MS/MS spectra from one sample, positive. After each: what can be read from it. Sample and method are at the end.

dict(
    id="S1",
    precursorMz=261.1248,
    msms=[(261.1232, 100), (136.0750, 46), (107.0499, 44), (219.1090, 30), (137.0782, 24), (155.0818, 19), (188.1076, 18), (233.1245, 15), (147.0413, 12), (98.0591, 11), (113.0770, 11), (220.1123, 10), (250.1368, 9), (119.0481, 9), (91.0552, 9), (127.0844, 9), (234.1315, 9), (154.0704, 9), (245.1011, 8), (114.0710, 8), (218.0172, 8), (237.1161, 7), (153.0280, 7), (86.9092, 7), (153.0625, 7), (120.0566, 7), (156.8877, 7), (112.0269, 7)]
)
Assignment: Tentatively cyclo(tyrosyl-prolyl), O=C1NC(Cc2ccc(O)cc2)C(=O)N2CCCC12 or a related isomer (C14H16N2O3, [M+H]+). Elutes at 116 s.

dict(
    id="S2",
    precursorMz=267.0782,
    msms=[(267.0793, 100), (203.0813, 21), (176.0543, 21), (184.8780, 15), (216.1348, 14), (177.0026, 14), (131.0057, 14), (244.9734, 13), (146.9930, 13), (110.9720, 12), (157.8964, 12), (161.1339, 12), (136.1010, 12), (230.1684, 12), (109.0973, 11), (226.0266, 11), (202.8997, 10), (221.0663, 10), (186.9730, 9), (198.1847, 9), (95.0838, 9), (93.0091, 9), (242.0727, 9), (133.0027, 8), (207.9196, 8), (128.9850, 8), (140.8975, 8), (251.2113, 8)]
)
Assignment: Ion formula probably C10H16N2NaO3S+. A better scan would help confirm this. Elutes at 35 s.

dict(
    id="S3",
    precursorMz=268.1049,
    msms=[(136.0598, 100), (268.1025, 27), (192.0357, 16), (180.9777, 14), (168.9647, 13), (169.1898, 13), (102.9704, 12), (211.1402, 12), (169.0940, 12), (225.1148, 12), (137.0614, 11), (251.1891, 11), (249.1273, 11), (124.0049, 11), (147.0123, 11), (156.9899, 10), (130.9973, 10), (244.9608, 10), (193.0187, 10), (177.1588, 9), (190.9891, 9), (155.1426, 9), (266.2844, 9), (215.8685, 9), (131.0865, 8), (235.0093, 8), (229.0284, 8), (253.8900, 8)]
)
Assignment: Ion formula C10H14N5O4+; adduct and structure open. A better scan would help confirm this. Elutes at 25 s.

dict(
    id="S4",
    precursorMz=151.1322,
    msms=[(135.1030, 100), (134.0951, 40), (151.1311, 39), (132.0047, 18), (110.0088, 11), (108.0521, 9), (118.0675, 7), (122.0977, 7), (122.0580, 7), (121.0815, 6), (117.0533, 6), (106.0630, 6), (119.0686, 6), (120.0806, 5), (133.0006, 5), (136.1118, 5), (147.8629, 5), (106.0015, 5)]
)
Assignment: Unknown. Elutes at 192 s.

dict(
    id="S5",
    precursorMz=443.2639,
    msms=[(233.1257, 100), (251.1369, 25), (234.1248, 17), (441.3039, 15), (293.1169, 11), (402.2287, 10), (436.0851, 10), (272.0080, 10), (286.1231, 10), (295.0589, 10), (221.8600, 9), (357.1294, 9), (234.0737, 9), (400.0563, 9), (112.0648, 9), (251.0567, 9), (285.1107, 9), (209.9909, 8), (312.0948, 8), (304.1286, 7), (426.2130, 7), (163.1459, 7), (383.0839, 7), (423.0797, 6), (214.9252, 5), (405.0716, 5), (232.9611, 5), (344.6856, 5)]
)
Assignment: Ion formula C22H36N4NaO4+; adduct and structure open. A better scan would help confirm this. Estimated probability 0.95. Elutes at 200 s.
Peak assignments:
  285.1107 = C15H18NaO4+

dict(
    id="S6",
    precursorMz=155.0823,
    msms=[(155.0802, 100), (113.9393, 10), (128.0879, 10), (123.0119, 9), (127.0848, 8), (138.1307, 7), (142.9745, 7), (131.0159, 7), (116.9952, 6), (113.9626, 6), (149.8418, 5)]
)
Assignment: Ion formula C7H11N2O2+; adduct and structure open. A better scan would help confirm this. Elutes at 28 s.

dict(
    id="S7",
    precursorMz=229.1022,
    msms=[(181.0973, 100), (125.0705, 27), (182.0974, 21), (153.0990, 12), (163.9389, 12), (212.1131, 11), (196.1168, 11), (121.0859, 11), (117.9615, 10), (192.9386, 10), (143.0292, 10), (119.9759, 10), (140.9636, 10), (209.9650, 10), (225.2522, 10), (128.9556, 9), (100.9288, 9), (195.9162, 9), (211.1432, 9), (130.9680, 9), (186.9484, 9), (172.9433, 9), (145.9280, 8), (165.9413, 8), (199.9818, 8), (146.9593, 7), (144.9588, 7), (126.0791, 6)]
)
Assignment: Tentatively cyclo(methionylpropyl), CSCCC1NC(=O)C2CCCN2C1=O or a related isomer (C10H16N2O2S, [M+H]+). A better scan would help confirm this. Estimated probability 0.55. Elutes at 160 s.
Structure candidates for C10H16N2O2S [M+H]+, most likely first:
  cyclo(methionylpropyl), CSCCC1NC(=O)C2CCCN2C1=O 0.55
  none of these 0.45
Peak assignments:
  125.0705 = C6H9N2O+
  181.0973 = C9H13N2O2+ loss of CH4S

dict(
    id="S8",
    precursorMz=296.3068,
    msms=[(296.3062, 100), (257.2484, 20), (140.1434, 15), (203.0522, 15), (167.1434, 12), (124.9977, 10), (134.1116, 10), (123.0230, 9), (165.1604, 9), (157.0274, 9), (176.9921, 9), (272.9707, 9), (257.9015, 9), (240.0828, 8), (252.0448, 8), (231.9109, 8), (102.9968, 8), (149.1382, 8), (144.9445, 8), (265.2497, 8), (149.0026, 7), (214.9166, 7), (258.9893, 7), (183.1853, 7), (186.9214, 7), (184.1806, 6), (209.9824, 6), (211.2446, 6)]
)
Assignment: Small ions: 140.1434 C9H18N+. Elutes at 16 s.

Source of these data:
Species: Streptococcus oralis
Instrument: maXis
Material: biofilm extract
Data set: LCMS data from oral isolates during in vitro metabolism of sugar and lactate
Keywords: oral bacteria
